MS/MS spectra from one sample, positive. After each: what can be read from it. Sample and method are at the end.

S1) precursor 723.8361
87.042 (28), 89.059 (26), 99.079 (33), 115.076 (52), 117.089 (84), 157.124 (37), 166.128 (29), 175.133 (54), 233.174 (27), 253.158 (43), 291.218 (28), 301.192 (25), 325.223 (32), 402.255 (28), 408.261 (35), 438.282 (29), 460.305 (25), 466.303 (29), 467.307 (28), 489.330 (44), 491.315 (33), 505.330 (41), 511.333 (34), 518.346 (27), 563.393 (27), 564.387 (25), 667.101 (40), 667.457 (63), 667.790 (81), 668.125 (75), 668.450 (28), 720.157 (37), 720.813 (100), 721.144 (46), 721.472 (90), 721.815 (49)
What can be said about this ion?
Low-mass fragments fit 115.076 C6H11O2+, 89.059 C4H9O2+. Formula: undetermined. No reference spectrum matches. Retention time: 9.5 min.

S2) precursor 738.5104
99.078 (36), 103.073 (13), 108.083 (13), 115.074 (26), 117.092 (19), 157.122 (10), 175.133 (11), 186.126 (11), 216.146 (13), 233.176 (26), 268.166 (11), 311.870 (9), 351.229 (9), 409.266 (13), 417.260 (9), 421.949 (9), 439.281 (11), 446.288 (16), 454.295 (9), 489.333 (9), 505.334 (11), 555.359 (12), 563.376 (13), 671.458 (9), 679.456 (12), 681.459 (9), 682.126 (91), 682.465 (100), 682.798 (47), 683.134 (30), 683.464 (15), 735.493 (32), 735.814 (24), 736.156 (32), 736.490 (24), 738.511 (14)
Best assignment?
Low-mass fragments fit 157.122 C9H17O2+, 117.092 C6H13O2+. Formula: undetermined. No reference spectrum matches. Retention time: 9.5 min.

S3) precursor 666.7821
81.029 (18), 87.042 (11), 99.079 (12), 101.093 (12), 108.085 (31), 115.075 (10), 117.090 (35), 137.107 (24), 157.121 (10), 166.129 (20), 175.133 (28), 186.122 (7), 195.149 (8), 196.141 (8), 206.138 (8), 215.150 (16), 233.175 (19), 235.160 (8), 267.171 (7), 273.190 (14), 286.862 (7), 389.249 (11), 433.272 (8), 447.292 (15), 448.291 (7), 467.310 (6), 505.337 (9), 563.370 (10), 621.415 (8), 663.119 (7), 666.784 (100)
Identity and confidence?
Low-mass fragments fit 137.107 C8H13N2+, 115.075 C6H11O2+. Formula: undetermined. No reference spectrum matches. Retention time: 9.5 min.

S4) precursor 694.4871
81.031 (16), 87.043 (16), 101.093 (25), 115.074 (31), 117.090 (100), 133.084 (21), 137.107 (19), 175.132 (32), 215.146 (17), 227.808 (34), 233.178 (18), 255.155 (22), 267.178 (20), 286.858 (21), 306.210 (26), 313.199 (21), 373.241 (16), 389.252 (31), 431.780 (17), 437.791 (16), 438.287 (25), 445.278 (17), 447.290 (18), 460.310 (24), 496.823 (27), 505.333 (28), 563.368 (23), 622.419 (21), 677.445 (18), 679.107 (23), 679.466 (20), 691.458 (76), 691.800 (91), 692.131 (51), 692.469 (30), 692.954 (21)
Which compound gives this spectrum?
Low-mass fragments fit 137.107 C8H13N2+, 87.043 C4H7O2+. Formula: undetermined. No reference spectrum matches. Retention time: 9.6 min.

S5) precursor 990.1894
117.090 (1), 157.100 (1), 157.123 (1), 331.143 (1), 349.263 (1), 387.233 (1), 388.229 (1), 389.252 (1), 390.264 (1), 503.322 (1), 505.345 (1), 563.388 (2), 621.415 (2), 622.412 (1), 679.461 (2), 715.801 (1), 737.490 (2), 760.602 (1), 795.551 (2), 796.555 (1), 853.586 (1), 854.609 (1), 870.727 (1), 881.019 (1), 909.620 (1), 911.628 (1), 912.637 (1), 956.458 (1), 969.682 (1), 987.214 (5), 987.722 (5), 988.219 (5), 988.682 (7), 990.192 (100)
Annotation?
Low-mass fragments fit 157.123 C9H17O2+, 157.100 C12H13+. Formula: undetermined. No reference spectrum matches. Retention time: 9.6 min.

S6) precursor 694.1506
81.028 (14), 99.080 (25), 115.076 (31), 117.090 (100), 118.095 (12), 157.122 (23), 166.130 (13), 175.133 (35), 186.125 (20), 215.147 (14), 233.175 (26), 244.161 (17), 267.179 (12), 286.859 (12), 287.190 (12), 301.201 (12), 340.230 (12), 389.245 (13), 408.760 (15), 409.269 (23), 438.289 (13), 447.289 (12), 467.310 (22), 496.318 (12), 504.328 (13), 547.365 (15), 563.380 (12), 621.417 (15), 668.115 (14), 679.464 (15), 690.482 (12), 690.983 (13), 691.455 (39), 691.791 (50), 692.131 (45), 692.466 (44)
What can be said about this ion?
Low-mass fragments fit 157.122 C9H17O2+, 115.076 C6H11O2+, 99.080 C6H11O+. Formula: undetermined. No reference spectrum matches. Retention time: 9.6 min.

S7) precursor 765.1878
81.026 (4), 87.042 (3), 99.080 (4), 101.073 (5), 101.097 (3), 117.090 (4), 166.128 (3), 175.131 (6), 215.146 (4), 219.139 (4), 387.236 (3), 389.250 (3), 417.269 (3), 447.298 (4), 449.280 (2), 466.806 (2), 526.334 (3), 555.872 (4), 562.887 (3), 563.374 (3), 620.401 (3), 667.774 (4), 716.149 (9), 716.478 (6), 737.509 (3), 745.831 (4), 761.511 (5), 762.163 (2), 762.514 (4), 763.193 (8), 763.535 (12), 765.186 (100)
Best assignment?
Ion formula probably C32H38NaO20+. A better scan would help confirm this. Retention time: 9.7 min.

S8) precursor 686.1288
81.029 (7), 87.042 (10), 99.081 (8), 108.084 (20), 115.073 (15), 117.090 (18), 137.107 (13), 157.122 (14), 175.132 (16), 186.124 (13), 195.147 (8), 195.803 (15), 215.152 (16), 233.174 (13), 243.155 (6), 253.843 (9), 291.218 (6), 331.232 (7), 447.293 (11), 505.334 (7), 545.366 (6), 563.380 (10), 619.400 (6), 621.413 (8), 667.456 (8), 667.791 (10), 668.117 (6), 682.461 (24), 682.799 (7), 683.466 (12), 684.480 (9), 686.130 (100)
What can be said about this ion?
Losses from the precursor: H2O to 668.117. Low-mass fragments fit 137.107 C8H13N2+, 99.081 C6H11O+. Formula: undetermined. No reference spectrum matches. Retention time: 9.7 min.

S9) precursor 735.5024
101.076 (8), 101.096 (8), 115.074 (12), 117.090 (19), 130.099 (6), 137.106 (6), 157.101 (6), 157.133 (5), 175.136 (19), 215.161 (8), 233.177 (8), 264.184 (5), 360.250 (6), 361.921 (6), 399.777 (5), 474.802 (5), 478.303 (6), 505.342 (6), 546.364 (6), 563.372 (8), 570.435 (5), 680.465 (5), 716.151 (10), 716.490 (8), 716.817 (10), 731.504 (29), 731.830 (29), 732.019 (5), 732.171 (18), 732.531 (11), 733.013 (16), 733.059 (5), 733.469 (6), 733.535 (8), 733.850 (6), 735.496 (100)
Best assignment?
Low-mass fragments fit 157.133 C8H17N2O+, 157.101 C12H13+, 101.096 C6H13O+. Formula: undetermined. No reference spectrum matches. Retention time: 9.7 min.

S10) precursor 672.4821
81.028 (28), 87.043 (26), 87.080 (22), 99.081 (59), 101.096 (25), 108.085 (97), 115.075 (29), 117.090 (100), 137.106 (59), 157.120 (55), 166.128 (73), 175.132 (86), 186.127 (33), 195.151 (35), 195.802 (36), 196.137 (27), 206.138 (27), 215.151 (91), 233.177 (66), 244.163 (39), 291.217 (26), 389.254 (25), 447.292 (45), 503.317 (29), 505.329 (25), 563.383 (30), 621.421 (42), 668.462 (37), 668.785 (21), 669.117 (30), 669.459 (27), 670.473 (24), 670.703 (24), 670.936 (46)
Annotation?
Low-mass fragments fit 101.096 C6H13O+, 99.081 C6H11O+. Formula: undetermined. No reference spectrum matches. Retention time: 9.7 min.

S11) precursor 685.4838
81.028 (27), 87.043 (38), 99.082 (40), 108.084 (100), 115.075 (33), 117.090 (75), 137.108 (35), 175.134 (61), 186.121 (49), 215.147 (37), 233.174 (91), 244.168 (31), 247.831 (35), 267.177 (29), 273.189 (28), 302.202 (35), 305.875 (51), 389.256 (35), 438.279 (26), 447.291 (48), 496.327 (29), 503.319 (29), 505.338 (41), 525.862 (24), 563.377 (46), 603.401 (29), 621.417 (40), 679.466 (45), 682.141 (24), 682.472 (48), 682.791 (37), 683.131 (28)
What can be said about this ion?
Low-mass fragments fit 137.108 C8H13N2+, 115.075 C6H11O2+, 87.043 C4H7O2+. Formula: undetermined. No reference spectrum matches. Retention time: 9.8 min.

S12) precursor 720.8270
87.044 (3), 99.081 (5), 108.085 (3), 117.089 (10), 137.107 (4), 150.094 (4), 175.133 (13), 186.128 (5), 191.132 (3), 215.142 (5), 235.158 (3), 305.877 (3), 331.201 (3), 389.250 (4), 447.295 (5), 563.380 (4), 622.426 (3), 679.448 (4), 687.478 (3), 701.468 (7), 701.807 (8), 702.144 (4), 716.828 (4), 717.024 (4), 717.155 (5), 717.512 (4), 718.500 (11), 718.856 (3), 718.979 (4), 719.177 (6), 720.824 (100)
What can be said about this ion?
Low-mass fragments fit 137.107 C8H13N2+, 99.081 C6H11O+, 87.044 C4H7O2+. Formula: undetermined. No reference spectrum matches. Retention time: 9.8 min.

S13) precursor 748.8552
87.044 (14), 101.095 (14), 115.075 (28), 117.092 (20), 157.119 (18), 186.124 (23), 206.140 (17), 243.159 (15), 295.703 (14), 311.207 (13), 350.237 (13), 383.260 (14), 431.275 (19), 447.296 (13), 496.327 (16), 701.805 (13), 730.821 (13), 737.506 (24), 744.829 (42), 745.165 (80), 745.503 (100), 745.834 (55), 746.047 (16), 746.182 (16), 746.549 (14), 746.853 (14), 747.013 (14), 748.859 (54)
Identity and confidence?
Low-mass fragments fit 115.075 C6H11O2+, 87.044 C4H7O2+. Formula: undetermined. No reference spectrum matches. Retention time: 9.8 min.

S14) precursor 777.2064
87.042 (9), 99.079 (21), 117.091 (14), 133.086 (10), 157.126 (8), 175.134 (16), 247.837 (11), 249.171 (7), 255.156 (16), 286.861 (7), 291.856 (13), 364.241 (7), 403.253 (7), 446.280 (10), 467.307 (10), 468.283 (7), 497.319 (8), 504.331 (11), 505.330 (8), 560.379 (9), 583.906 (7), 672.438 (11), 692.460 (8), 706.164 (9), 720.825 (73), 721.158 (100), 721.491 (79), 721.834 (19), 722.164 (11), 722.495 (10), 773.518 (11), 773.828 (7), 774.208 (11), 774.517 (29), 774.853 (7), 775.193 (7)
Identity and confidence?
Low-mass fragments fit 133.086 C6H13O3+, 117.091 C6H13O2+. Formula: undetermined. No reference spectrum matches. Retention time: 9.9 min.

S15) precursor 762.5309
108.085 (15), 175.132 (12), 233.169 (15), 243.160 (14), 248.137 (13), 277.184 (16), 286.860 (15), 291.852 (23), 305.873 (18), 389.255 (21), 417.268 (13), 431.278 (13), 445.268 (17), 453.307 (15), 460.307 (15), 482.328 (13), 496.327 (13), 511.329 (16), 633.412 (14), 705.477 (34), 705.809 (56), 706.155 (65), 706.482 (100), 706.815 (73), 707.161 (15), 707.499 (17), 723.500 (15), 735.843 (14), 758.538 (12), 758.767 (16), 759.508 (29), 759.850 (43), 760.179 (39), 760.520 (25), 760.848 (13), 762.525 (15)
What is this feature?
Ion formula probably C40H77NO10P+. A better scan would help confirm this. Much of the strong signal is not assigned to this ion. Retention time: 10.0 min.

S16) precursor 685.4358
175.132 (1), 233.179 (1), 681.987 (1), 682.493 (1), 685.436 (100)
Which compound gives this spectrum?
The ion is C42H63NaO4P+. This ion alone may not settle the call. Retention time: 10.1 min.
